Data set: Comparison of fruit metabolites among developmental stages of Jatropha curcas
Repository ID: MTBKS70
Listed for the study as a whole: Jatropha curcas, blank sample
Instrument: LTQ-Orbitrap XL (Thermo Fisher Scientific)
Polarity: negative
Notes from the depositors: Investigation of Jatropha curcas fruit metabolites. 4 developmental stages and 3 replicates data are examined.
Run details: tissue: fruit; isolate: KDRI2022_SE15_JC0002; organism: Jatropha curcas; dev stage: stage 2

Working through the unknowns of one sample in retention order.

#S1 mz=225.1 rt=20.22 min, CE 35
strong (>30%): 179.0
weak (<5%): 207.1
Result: Tentative composition C7H13O8-.

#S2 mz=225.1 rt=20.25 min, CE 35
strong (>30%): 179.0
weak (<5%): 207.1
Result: Tentative composition C7H13O8-. This scan alone may not settle the call.

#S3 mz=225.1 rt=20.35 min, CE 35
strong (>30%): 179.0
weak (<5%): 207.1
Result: Tentative composition C7H13O8-.

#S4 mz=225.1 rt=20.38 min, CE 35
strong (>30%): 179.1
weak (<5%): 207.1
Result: Tentative composition C7H13O8-. Confidence 0.68.

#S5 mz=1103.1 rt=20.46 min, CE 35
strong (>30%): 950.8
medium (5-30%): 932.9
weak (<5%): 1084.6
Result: Tentative composition C48H31O31-. This scan alone may not settle the call.

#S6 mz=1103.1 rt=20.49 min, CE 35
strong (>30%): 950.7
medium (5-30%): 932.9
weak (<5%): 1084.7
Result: Tentative composition C48H31O31-. This scan alone may not settle the call.

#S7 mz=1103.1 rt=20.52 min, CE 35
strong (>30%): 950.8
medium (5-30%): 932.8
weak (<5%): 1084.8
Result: Tentative composition C48H31O31-. This scan alone may not settle the call.

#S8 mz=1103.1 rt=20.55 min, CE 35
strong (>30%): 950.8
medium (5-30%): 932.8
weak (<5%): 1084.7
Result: Tentative composition C48H31O31-. This scan alone may not settle the call.

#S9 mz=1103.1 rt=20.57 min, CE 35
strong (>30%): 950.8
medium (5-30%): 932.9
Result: Tentative composition C48H31O31-. This scan alone may not settle the call.

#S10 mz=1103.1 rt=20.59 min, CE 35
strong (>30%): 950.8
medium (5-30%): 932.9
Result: Tentative composition C48H31O31-. This scan alone may not settle the call.

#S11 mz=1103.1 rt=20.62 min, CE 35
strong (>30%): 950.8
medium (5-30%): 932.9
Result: Tentative composition C48H31O31-. This scan alone may not settle the call.

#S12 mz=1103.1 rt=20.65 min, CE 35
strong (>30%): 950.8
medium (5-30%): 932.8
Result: Tentative composition C48H31O31-. This scan alone may not settle the call.

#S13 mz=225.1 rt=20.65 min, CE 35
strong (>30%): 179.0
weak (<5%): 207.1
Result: Tentative composition C7H13O8-.

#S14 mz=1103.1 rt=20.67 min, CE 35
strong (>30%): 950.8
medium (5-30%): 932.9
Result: Tentative composition C48H31O31-. This scan alone may not settle the call.

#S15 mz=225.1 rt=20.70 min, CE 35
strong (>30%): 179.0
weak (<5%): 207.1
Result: Tentative composition C7H13O8-. This ion alone may not settle the call.
